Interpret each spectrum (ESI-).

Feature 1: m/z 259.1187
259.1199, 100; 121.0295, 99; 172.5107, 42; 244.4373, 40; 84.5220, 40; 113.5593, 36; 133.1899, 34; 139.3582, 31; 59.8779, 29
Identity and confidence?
Ion formula C12H19O6-; adduct and structure open. This scan alone may not settle the call. Much of the strong signal is not assigned to this ion. tR 24.7 min. Energy setting: 30.

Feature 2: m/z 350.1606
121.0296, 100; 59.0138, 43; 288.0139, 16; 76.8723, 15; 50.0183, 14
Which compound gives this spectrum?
Ion formula C18H24NO6-; adduct and structure open. This scan alone may not settle the call. The spectrum may be mixed. tR 24.7 min. Energy setting: 30.

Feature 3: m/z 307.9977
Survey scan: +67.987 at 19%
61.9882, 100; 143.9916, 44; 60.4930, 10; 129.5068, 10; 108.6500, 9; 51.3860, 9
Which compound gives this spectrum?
Likely salt cluster ion: C6H9NO9Na3-. tR 24.7 min. Energy setting: 30.

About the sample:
Species: Caenorhabditis elegans
Acquired on: Thermo Orbitrap ID-X Tribrid
Study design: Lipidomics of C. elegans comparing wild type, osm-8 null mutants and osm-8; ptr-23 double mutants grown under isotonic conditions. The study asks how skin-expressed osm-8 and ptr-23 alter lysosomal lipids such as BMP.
Material: whole worms (day 1 adults)
Method: negative mode lipidomics, C18
Time: day 1 adult
Medium: NGM plates with OP50, 51 mM NaCl
Genotype: osm-8(dr170) mutant
Study: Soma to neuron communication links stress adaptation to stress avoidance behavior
